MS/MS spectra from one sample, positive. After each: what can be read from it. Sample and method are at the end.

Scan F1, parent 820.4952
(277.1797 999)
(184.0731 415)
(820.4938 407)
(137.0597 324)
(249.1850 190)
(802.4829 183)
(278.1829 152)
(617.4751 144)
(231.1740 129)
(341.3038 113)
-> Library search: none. Formula: undetermined. It comes off at 993 s.

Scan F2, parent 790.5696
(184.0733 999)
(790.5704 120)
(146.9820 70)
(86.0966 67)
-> Ion formula probably C44H82NNaO7P+. Class: Glycerophospholipids. Estimated probability 0.74. It comes off at 995 s.
Fragment ions: 86.0966: C5H12N+; 146.9820: C2H5NaO4P+; 790.5704: C44H82NNaO7P+ precursor

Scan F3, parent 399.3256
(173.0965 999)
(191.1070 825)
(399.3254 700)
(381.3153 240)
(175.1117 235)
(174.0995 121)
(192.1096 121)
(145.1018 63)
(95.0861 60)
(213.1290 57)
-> [M+H]+ of C27H42O2; a weak lead is CC(C)CCCC(C)C1CCC2C3=C(CCC21C)C1(C)CCC(O)CC1=CC3=O or something close to it. Class: Steroids and steroid derivatives. Estimated probability 0.51. It comes off at 1014 s.
Chance of each structure for C27H42O2 [M+H]+: CC(C)CCCC(C)C1CCC2C3=C(CCC21C)C1(C)CCC(O)CC1=CC3=O 0.44; CC1=C(C=CC2=CCCC3(C)C2CCC3C(C)CCCC(C)C)CC(O)CC1=O 0.07; something else 0.49
Fragment ions: 95.0861: C7H11+; 145.1018: C11H13+; 173.0965: C12H13O+; 175.1117: C12H15O+; 191.1070: C12H15O2+; 381.3153: C27H41O+; 399.3254: C27H43O2+ precursor

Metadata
Sample origin: Orbicella faveolata
Instrument: impact II
Preparation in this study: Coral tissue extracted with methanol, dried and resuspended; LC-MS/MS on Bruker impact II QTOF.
Setting: ECA
Treatment: amoxicillin and epoxy
Health: healthy (SCTLD absent)
Time: Winter
Material: coral tissue extract
Project: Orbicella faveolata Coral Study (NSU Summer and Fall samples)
